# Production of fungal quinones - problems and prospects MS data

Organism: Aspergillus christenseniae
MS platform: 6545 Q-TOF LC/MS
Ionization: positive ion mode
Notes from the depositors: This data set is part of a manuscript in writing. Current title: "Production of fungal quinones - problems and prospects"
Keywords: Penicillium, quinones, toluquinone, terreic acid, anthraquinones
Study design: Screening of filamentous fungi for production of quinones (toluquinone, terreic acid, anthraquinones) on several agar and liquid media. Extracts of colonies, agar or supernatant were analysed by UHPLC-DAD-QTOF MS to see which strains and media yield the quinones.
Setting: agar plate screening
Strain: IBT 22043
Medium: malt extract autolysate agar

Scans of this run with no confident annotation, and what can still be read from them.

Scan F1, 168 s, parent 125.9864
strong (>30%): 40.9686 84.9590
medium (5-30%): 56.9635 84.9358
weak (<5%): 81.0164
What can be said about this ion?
Reads as inorganic or metal-containing ion. Confidence 0.80.

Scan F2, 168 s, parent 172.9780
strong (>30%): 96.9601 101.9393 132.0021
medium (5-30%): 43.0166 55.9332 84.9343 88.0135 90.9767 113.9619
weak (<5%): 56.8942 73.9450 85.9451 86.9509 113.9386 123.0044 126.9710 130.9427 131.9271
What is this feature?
Reads as inorganic or metal-containing ion. Confidence 0.80.

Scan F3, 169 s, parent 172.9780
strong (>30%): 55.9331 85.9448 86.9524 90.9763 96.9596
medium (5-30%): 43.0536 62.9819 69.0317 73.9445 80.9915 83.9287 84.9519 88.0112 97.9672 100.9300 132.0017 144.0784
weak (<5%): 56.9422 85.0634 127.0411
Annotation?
Reads as inorganic or metal-containing ion. Confidence 0.80.

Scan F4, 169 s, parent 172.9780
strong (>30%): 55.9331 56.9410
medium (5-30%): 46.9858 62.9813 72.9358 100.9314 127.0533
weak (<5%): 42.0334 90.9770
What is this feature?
Reads as inorganic or metal-containing ion. Confidence 0.80.

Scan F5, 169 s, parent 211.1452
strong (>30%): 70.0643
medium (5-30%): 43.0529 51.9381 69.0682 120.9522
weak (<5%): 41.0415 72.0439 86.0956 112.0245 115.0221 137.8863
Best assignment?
Likely formula C11H18N2O2 ([M+H]+, ion C11H19N2O2+). Class: Carboxylic acids and derivatives. Confidence 0.87.
Fragment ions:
- m/z 86.0956 C5H12N+
- m/z 72.0439 C3H6NO+
- m/z 70.0643 C4H8N+
Candidates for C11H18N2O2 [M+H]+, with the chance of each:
- Cyclo(proline-leucine), CC(C)CC1NC(=O)C2CCCN2C1=O: 0.33
- other: 0.67

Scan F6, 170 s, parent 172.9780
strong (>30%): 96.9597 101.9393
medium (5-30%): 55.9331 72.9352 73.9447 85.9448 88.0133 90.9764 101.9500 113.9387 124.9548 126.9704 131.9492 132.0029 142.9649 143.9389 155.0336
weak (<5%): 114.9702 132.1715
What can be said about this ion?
Reads as inorganic or metal-containing ion. Confidence 0.80.

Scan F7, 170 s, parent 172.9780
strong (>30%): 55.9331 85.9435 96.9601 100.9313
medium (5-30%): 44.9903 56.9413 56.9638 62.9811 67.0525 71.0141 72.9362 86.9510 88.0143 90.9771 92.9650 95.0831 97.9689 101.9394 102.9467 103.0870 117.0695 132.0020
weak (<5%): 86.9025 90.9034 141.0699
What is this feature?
Reads as inorganic or metal-containing ion. Confidence 0.80.

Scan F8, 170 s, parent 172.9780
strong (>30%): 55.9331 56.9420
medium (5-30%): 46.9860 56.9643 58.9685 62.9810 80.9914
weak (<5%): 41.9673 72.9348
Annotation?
Reads as inorganic or metal-containing ion. Confidence 0.80.

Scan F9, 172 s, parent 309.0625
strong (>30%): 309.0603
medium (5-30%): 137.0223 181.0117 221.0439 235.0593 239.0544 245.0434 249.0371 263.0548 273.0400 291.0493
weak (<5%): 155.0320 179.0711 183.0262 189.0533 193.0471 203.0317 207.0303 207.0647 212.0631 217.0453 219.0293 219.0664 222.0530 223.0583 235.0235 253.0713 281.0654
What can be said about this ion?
Ion formula probably C14H13O8+. Confidence 0.78.
Fragment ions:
- m/z 309.0603 precursor
- m/z 291.0493 C14H11O7+ (loss of H2O)
- m/z 263.0548 C13H11O6+ (loss of CH2O2)
- m/z 249.0371 C12H9O6+ (loss of C2H4O2)
- m/z 245.0434 C13H9O5+ (loss of CH2O2 + H2O)
- m/z 239.0544 C11H11O6+ (loss of C3H2O2)
- m/z 235.0593 C12H11O5+ (loss of C2H2O3)
- m/z 235.0235 C11H7O6+ (loss of C3H6O2)
- m/z 221.0439 C11H9O5+ (loss of C3H4O3)
- m/z 207.0647 C11H11O4+
- m/z 203.0317 C11H7O4+
- m/z 189.0533 C11H9O3+
- m/z 181.0117 C8H5O5+
- m/z 155.0320 C7H7O4+
- m/z 137.0223 C7H5O3+

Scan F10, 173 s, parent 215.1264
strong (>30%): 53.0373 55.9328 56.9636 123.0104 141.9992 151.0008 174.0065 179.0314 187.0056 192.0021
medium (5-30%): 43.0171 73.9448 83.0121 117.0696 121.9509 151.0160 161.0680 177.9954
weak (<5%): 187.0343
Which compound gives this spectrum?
Fragments with one fitting formula: 83.0121 C4H3O2+, 43.0171 C2H3O+.

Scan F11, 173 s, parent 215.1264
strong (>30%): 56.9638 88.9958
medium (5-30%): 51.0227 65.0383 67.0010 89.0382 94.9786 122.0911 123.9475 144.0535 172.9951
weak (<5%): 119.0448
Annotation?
Fragments with one fitting formula: 65.0383 C5H5+, 51.0227 C4H3+.

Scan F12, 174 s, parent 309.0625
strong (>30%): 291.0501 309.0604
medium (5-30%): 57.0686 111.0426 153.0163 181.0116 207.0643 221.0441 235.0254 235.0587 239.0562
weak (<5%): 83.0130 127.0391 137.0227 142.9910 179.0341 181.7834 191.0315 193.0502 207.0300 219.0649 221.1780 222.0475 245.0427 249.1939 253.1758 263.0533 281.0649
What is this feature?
Ion formula probably C14H13O8+.

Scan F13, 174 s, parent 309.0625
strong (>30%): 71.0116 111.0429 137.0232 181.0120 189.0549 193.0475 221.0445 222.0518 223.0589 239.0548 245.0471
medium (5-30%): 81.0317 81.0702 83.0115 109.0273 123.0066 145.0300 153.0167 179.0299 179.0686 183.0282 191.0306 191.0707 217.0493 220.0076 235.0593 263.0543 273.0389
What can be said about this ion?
Ion formula probably C14H13O8+. Confidence 0.78.
Fragment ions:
- m/z 273.0389 C14H9O6+ (loss of 2 H2O)
- m/z 263.0543 C13H11O6+ (loss of CH2O2)
- m/z 239.0548 C11H11O6+ (loss of C3H2O2)
- m/z 235.0593 C12H11O5+ (loss of C2H2O3)
- m/z 223.0589 C11H11O5+ (loss of C3H2O3)
- m/z 222.0518 C11H10O5+•
- m/z 217.0493 C12H9O4+ (loss of C2H4O4)
- m/z 193.0475 C10H9O4+
- m/z 183.0282 C8H7O5+
- m/z 181.0120 C8H5O5+
- m/z 179.0686 C10H11O3+
- m/z 153.0167 C7H5O4+
- m/z 137.0232 C7H5O3+
- m/z 111.0429 C6H7O2+
- m/z 109.0273 C6H5O2+
- m/z 83.0115 C4H3O2+
- m/z 81.0702 C6H9+
- m/z 71.0116 C3H3O2+

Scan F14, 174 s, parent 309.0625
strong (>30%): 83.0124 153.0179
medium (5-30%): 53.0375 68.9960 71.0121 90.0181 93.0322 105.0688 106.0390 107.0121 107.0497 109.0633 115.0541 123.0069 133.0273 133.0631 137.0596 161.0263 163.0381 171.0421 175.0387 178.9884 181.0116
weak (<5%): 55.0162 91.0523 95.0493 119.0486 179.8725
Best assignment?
Ion formula probably C14H13O8+. This scan alone may not settle the call. Confidence 0.76.
Fragment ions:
- m/z 181.0116 C8H5O5+
- m/z 175.0387 C10H7O3+
- m/z 171.0421 C11H7O2+
- m/z 163.0381 C9H7O3+
- m/z 153.0179 C7H5O4+
- m/z 137.0596 C8H9O2+
- m/z 133.0631 C9H9O+
- m/z 133.0273 C8H5O2+
- m/z 115.0541 C9H7+
- m/z 109.0633 C7H9O+
- m/z 105.0688 C8H9+
- m/z 95.0493 C6H7O+
- m/z 93.0322 C6H5O+
- m/z 83.0124 C4H3O2+
- m/z 71.0121 C3H3O2+
- m/z 68.9960 C3HO2+
- m/z 53.0375 C4H5+

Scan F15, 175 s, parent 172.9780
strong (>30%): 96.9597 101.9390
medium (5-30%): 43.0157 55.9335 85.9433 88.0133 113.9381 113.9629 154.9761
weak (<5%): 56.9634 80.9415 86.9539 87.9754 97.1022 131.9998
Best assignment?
Reads as inorganic or metal-containing ion. Confidence 0.80.

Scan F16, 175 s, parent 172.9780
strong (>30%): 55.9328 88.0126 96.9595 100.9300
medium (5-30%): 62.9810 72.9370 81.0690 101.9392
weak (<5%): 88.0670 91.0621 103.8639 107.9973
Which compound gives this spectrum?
Reads as inorganic or metal-containing ion. Confidence 0.80.

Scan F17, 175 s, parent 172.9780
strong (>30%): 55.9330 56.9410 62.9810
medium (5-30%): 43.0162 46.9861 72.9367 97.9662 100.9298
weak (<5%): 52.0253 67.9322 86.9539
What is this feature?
Reads as inorganic or metal-containing ion. Confidence 0.80.

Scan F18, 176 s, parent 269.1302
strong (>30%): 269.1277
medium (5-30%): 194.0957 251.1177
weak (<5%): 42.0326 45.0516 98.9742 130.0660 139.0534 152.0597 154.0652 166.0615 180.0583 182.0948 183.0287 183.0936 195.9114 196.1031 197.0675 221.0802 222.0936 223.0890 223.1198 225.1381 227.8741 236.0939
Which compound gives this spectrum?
Likely formula C16H16N2O2 ([M+H]+, ion C16H17N2O2+). Confidence 0.74.
Fragment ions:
- m/z 269.1277 precursor
- m/z 251.1177 C16H15N2O+ (loss of H2O)
- m/z 225.1381 C15H17N2+ (loss of CO2)
- m/z 194.0957 C14H12N+ (loss of C2H5NO2)
- m/z 182.0948 C13H12N+ (loss of C3H5NO2)
- m/z 139.0534 C11H7+
- m/z 42.0326 C2H4N+
Candidates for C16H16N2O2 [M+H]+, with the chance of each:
- N#CC(=Cc1cc2c3c(c1)CCCN3CCC2)C(=O)O: 0.29
- other: 0.71

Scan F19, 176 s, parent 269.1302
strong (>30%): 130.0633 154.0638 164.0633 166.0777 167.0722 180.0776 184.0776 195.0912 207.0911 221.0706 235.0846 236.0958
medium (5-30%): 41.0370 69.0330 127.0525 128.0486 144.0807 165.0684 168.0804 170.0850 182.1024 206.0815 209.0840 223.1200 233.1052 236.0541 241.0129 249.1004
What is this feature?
Likely formula C16H16N2O2 ([M+H]+, ion C16H17N2O2+). Confidence 0.77.
Fragment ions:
- m/z 235.0846 C15H11N2O+ (loss of CH6O)
- m/z 233.1052 C16H13N2+ (loss of 2 H2O)
- m/z 221.0706 C14H9N2O+ (loss of C2H8O)
- m/z 207.0911 C14H11N2+ (loss of C2H6O2)
- m/z 206.0815 C14H10N2+•
- m/z 195.0912 C13H11N2+ (loss of C3H6O2)
- m/z 168.0804 C12H10N+
- m/z 167.0722 C12H9N+•
- m/z 165.0684 C13H9+
- m/z 154.0638 C11H8N+
- m/z 144.0807 C10H10N+
- m/z 130.0633 C9H8N+
- m/z 128.0486 C9H6N+
- m/z 127.0525 C10H7+
- m/z 69.0330 C4H5O+
Candidates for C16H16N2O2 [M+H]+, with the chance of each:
- Lysergic acid, CN1CC(C(=O)O)C=C2c3cccc4[nH]cc(c34)CC21: 0.46
- Rugulovasine B, CNC1Cc2c[nH]c3cccc(c23)C12C=C(C)C(=O)O2: 0.05
- other: 0.49
